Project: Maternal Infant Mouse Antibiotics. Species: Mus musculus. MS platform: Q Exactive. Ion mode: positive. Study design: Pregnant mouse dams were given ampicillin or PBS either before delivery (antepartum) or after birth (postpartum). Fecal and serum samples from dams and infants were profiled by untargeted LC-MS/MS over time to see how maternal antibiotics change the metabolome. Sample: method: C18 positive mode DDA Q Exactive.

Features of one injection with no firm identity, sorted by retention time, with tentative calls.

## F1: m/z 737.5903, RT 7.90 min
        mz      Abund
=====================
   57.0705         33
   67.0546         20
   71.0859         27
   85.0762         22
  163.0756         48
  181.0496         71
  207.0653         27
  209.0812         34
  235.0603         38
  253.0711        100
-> Small ions: 85.0762 C4H9N2+, 71.0859 C5H11+, 67.0546 C5H7+, 57.0705 C4H9+. No confident formula. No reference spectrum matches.

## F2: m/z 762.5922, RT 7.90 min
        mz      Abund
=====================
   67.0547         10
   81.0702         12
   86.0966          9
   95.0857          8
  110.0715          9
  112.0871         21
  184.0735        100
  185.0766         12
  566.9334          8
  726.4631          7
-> Small ions: 112.0871 C5H10N3+, 110.0715 C5H8N3+, 95.0857 C7H11+, 86.0966 C5H12N+, 81.0702 C6H9+, 67.0547 C5H7+. No confident formula. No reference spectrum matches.

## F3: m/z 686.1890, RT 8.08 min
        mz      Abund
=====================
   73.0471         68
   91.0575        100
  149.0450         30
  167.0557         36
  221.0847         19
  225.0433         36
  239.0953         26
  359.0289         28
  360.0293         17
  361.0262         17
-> Small ions: 149.0450 C5H9O5+. No confident formula. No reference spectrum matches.

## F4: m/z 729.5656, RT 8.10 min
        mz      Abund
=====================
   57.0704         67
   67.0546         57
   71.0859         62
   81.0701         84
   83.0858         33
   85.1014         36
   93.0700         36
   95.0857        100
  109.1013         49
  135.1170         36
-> Small ions: 135.1170 C10H15+, 109.1013 C8H13+, 95.0857 C7H11+, 93.0700 C7H9+, 85.1014 C6H13+, 83.0858 C6H11+, 81.0701 C6H9+, 71.0859 C5H11+, 67.0546 C5H7+, 57.0704 C4H9+. Formula candidates: C45H77O7+ (96% of fragment height). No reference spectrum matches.

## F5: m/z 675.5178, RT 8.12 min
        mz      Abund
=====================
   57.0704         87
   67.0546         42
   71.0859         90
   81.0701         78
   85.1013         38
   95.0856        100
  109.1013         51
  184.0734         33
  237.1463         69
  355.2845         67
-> Small ions: 109.1013 C8H13+, 95.0856 C7H11+, 85.1013 C6H13+, 81.0701 C6H9+, 71.0859 C5H11+, 67.0546 C5H7+, 57.0704 C4H9+. Formula candidates: C39H72NaO7+ (100% of fragment height). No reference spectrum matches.

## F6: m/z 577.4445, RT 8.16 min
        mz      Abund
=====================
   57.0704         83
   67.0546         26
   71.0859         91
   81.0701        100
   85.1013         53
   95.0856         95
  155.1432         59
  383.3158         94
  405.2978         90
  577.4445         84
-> Tentative composition C33H62NaO6+.
Peak formulas, by exact mass: 57.0704 C4H9+ | 67.0546 C5H7+ | 71.0859 C5H11+ | 81.0701 C6H9+ | 85.1013 C6H13+ | 95.0856 C7H11+ | 155.1432 C10H19O+ | 383.3158 C23H43O4+ | 405.2978 C23H42NaO4+ | 577.4445 C33H62NaO6+ precursor

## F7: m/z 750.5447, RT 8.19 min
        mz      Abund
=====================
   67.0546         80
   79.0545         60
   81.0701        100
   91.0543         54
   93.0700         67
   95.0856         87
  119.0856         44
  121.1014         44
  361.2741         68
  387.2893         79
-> Tentative composition C43H77NO7P+. (p = 0.59).
Peak formulas, by exact mass: 67.0546 C5H7+ | 79.0545 C6H7+ | 81.0701 C6H9+ | 91.0543 C7H7+ | 93.0700 C7H9+ | 95.0856 C7H11+ | 119.0856 C9H11+ | 121.1014 C9H13+ | 361.2741 C23H37O3+ | 387.2893 C25H39O3+

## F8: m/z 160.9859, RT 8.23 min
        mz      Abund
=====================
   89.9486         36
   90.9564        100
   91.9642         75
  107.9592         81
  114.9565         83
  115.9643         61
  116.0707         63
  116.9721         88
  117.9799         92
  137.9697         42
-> Likely inorganic or metal-containing ion. (p = 0.80)
